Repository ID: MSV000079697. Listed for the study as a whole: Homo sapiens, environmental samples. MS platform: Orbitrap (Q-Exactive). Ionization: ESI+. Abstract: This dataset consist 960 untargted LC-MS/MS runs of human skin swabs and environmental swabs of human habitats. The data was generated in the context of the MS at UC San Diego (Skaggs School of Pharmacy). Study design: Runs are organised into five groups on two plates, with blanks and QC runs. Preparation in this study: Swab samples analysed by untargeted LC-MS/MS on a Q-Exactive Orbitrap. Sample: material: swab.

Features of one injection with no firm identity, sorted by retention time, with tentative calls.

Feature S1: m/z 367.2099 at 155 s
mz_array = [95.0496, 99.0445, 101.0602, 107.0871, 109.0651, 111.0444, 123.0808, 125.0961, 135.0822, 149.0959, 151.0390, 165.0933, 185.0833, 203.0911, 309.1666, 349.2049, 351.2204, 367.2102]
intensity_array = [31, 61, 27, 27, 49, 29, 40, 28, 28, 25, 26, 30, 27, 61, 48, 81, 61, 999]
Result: Ion C18H32NaO6+, likely [M+Na]+ of C18H32O6; structure open. This scan alone may not settle the call.
Peak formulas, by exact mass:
- m/z 367.2102 C18H32NaO6+ (precursor)
- m/z 309.1666 C15H26NaO5+
- m/z 203.0911 C9H15O5+
- m/z 151.0390 C8H7O3+
- m/z 149.0959 C10H13O+
- m/z 111.0444 C6H7O2+
- m/z 109.0651 C7H9O+
- m/z 101.0602 C5H9O2+
- m/z 99.0445 C5H7O2+
- m/z 95.0496 C6H7O+
Ranked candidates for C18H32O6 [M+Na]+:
- 0.12 delta14-9-PhytoF, CCC(O)C=CC(O)C1CC(O)C(CCCCCCCC(=O)O)O1
- 0.05 delta10-13-PhytoF, CCC1OC(C(O)C=CC(O)CCCCCCCC(=O)O)CC1O
- 0.05 delta14-10-PhytoF, CCC(O)C=CC1OC(C(O)CCCCCCCC(=O)O)CC1O
- 0.05 FA 18:2+4O, CCC(O)C1CC(O)C(C=CC(O)CCCCCCCC(=O)O)O1
- 0.04 CCC(O)C1CC(O)C(CC=CCC(O)CCCCCC(=O)O)O1
- 0.69 other

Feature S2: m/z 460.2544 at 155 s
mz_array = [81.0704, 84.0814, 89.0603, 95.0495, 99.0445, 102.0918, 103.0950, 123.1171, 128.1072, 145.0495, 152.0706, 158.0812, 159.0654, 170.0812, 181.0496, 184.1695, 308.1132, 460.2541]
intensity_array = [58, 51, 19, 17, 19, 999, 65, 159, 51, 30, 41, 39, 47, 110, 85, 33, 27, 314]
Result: Best ion formula, uncertain: C22H38NO9+. This scan alone may not settle the call.
Peak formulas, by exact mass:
- m/z 460.2541 C22H38NO9+ (precursor)
- m/z 181.0496 C9H9O4+
- m/z 170.0812 C8H12NO3+
- m/z 159.0654 C7H11O4+
- m/z 152.0706 C8H10NO2+
- m/z 128.1072 C7H14NO+
- m/z 123.1171 C9H15+
- m/z 102.0918 C5H12NO+
- m/z 84.0814 C5H10N+
- m/z 81.0704 C6H9+
Ranked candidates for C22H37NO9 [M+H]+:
- 0.11 COC(=O)CCC(=O)OCCOC(=O)CCC(=O)OCCN1C(C)(C)CC(O)CC1(C)C (in silico)
- 0.89 other

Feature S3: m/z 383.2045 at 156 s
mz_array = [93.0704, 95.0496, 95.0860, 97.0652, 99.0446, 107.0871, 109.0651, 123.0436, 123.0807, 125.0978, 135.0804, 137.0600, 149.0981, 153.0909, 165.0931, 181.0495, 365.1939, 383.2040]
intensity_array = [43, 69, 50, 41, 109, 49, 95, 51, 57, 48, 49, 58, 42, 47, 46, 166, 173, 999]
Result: Best ion formula, uncertain: C18H32NaO7+.
Peak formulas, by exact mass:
- m/z 383.2040 C18H32NaO7+ (precursor)
- m/z 365.1939 C18H30NaO6+
- m/z 181.0495 C9H9O4+
- m/z 153.0909 C9H13O2+
- m/z 137.0600 C8H9O2+
- m/z 123.0436 C7H7O2+
- m/z 109.0651 C7H9O+
- m/z 99.0446 C5H7O2+
- m/z 97.0652 C6H9O+
- m/z 95.0860 C7H11+
- m/z 95.0496 C6H7O+
- m/z 93.0704 C7H9+
